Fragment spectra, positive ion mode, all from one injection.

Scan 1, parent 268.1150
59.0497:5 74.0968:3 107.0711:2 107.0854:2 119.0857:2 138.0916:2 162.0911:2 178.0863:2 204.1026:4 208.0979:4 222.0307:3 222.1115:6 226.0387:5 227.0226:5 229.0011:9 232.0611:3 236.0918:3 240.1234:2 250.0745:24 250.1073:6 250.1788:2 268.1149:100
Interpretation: Tentative composition C11H19NNaO5+. A better scan would help confirm this. RT 2.4 min.

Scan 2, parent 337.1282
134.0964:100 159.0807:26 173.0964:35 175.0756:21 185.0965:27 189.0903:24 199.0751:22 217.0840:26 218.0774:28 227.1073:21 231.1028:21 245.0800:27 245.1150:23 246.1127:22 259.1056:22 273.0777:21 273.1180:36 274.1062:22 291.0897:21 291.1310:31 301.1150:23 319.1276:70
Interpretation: Precursor loses C6H10O5 to 175.0756. By mass alone: 134.0964 C9H12N+. RT 2.6 min.

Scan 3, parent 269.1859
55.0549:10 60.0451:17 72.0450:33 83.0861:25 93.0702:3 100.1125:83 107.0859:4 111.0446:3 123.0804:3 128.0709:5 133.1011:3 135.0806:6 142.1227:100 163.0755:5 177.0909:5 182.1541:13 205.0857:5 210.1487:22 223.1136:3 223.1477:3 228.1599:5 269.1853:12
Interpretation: Tentative composition C14H25N2O3+. (p = 0.75). RT 2.6 min.
Assigned peaks: 55.0549 C4H7+; 60.0451 C2H6NO+; 72.0450 C3H6NO+; 83.0861 C6H11+; 100.1125 C6H14N+; 128.0709 C6H10NO2+; 135.0806 C9H11O+; 142.1227 C8H16NO+; 177.0909 C11H13O2+ loss of C3H12N2O; 182.1541 C11H20NO+ loss of C3H5NO2; 210.1487 C12H20NO2+ loss of C2H5NO; 228.1599 C12H22NO3+ loss of C2H3N; 269.1853 C14H25N2O3+ precursor

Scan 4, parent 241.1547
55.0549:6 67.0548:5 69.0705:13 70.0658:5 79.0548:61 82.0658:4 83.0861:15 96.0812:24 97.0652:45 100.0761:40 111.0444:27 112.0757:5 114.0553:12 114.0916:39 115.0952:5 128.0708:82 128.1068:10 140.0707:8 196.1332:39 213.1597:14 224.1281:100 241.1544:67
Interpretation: Likely formula C12H20N2O3 ([M+H]+, ion C12H21N2O3+). A better scan would help confirm this. (p = 0.76). RT 2.6 min.
Assigned peaks: 55.0549 C4H7+; 67.0548 C5H7+; 69.0705 C5H9+; 70.0658 C4H8N+; 79.0548 C6H7+; 83.0861 C6H11+; 96.0812 C6H10N+; 97.0652 C6H9O+; 100.0761 C5H10NO+; 111.0444 C6H7O2+; 112.0757 C6H10NO+; 114.0553 C5H8NO2+; 114.0916 C6H12NO+; 128.0708 C6H10NO2+; 128.1068 C7H14NO+; 140.0707 C7H10NO2+; 196.1332 C11H18NO2+ loss of CH3NO; 213.1597 C11H21N2O2+ loss of CO; 224.1281 C12H18NO3+ loss of NH3; 241.1544 C12H21N2O3+ precursor

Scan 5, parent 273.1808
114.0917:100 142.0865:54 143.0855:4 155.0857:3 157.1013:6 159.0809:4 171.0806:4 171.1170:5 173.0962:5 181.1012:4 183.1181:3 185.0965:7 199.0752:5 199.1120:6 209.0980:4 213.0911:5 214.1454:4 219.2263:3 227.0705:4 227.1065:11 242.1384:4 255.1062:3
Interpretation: Likely formula C13H24N2O4 ([M+H]+, ion C13H25N2O4+). A better scan would help confirm this. (p = 0.89). RT 2.7 min.
Assigned peaks: 114.0917 C6H12NO+; 142.0865 C7H12NO2+; 157.1013 C12H13+; 173.0962 C12H13O+

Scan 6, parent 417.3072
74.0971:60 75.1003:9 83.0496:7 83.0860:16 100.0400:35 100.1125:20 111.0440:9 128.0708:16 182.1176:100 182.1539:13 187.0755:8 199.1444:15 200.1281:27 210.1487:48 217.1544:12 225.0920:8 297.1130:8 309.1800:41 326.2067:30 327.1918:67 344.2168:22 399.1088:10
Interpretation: By mass alone: 128.0708 C6H10NO2+, 111.0440 C6H7O2+, 100.1125 C6H14N+, 100.0400 C4H6NO2+, 83.0860 C6H11+, 83.0496 C5H7O+, 74.0971 C4H12N+. Candidate ion formulas, none certain: C20H41N4O5+ (score 0.12, explains 54%). RT 2.7 min.

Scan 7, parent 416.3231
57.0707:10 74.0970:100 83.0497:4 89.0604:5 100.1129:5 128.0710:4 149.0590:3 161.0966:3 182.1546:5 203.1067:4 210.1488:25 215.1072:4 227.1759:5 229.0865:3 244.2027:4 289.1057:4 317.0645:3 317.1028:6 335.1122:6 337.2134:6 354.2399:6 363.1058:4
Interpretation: By mass alone: 89.0604 C4H9O2+, 74.0970 C4H12N+. RT 2.8 min.

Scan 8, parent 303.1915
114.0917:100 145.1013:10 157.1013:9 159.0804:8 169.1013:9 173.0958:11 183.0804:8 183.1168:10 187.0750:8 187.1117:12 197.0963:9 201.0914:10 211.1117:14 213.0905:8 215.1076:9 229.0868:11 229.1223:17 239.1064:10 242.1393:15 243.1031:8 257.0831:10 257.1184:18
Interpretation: Tentative composition C14H27N2O5+. This ion alone may not settle the call. (p = 0.78). RT 2.9 min.
Assigned peaks: 114.0917 C6H12NO+; 145.1013 C11H13+; 157.1013 C12H13+; 159.0804 C11H11O+; 169.1013 C13H13+; 173.0958 C12H13O+; 187.1117 C13H15O+; 242.1393 C12H20NO4+ loss of C2H7NO

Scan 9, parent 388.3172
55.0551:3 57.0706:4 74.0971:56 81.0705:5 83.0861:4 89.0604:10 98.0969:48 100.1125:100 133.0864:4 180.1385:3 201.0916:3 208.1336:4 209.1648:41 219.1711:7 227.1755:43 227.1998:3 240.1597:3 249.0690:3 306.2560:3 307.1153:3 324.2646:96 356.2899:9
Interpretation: Tentative composition C20H42N3O4+. (p = 0.57). RT 3.1 min.
Assigned peaks: 57.0706 C4H9+; 74.0971 C4H12N+; 81.0705 C6H9+; 98.0969 C6H12N+; 100.1125 C6H14N+; 208.1336 C12H18NO2+; 209.1648 C12H21N2O+; 219.1711 C10H23N2O3+; 227.1755 C12H23N2O2+; 324.2646 C18H34N3O2+ loss of C2H8O2

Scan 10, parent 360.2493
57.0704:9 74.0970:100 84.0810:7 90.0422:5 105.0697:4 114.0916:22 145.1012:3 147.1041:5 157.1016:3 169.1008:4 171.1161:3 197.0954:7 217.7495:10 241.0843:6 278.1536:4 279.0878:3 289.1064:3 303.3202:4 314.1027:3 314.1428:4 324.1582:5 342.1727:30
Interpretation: Tentative composition C17H34N3O5+. This ion alone may not settle the call. (p = 0.86). RT 3.1 min.
Assigned peaks: 57.0704 C4H9+; 74.0970 C4H12N+; 84.0810 C5H10N+; 114.0916 C6H12NO+

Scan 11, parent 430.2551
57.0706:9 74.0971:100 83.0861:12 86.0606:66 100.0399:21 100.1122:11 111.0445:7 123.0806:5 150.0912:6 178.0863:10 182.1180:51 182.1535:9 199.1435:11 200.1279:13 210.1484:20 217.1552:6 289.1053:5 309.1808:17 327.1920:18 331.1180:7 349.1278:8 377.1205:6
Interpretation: Likely formula C20H35N3O7 ([M+H]+, ion C20H36N3O7+). Class: Carboxylic acids and derivatives. A better scan would help confirm this. (p = 0.91). RT 3.3 min.
Assigned peaks: 57.0706 C4H9+; 74.0971 C4H12N+; 83.0861 C6H11+; 86.0606 C4H8NO+; 100.0399 C4H6NO2+; 100.1122 C6H14N+; 111.0445 C6H7O2+; 123.0806 C8H11O+; 150.0912 C9H12NO+; 178.0863 C10H12NO2+; 182.1180 C10H16NO2+; 182.1535 C11H20NO+; 200.1279 C10H18NO3+; 217.1552 C10H21N2O3+; 327.1920 C16H27N2O5+
Candidates for C20H35N3O7 [M+H]+, with the chance of each: O=C(O)CCCNC(=O)CCCCC(=O)NCCCCCCNC(=O)CCC(=O)O (in silico) (15%); none of these (85%)

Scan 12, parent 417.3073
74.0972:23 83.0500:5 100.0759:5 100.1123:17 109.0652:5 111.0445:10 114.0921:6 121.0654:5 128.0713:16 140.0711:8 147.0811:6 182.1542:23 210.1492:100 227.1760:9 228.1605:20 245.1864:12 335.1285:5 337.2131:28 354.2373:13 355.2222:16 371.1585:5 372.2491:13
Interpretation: Tentative composition C20H41N4O5+. This ion alone may not settle the call. (p = 0.71). RT 3.3 min.
Assigned peaks: 74.0972 C4H12N+; 83.0500 C5H7O+; 100.0759 C5H10NO+; 100.1123 C6H14N+; 109.0652 C7H9O+; 111.0445 C6H7O2+; 114.0921 C6H12NO+; 121.0654 C8H9O+; 128.0713 C6H10NO2+; 140.0711 C7H10NO2+; 147.0811 C10H11O+; 182.1542 C11H20NO+; 210.1492 C12H20NO2+; 227.1760 C12H23N2O2+; 228.1605 C12H22NO3+; 245.1864 C12H25N2O3+

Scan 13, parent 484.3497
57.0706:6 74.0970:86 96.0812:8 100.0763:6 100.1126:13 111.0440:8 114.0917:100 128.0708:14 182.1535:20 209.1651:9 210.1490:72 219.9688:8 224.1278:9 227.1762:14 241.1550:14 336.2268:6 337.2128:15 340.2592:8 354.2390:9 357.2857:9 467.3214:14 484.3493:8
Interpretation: Likely formula C24H45N5O5 ([M+H]+, ion C24H46N5O5+). A better scan would help confirm this. (p = 0.91). RT 3.4 min.
Assigned peaks: 57.0706 C4H9+; 74.0970 C4H12N+; 96.0812 C6H10N+; 100.0763 C5H10NO+; 100.1126 C6H14N+; 111.0440 C6H7O2+; 114.0917 C6H12NO+; 128.0708 C6H10NO2+; 209.1651 C12H21N2O+; 210.1490 C12H20NO2+; 227.1762 C12H23N2O2+; 241.1550 C12H21N2O3+; 337.2128 C18H29N2O4+; 354.2390 C18H32N3O4+; 484.3493 C24H46N5O5+ precursor

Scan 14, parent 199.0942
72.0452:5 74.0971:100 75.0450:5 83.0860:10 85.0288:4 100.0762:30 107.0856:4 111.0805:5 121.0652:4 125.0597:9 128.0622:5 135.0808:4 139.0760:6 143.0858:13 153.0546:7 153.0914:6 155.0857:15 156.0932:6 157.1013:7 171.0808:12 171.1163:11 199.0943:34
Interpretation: By mass alone: 153.0546 C8H9O3+, 125.0597 C7H9O2+, 83.0860 C6H11+. RT 3.4 min.

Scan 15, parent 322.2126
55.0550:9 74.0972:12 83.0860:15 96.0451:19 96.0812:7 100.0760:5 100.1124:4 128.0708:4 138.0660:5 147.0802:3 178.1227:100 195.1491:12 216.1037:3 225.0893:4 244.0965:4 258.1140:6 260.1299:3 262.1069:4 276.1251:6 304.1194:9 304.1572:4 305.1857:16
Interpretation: Tentative composition C17H28N3O3+. (p = 0.77). RT 3.5 min.
Assigned peaks: 55.0550 C4H7+; 74.0972 C4H12N+; 83.0860 C6H11+; 96.0451 C5H6NO+; 96.0812 C6H10N+; 100.0760 C5H10NO+; 138.0660 C6H8N3O+; 178.1227 C11H16NO+; 195.1491 C11H19N2O+

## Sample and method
Source given for the study: environmental samples
MS platform: Q Exactive HF
Preparation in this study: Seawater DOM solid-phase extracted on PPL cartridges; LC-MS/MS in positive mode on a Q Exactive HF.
This injection: setting: incubation experiment E1; method: LC-MS/MS positive mode, Q Exactive HF; extract: PPL solid-phase extraction; material: seawater dissolved organic matter
Project: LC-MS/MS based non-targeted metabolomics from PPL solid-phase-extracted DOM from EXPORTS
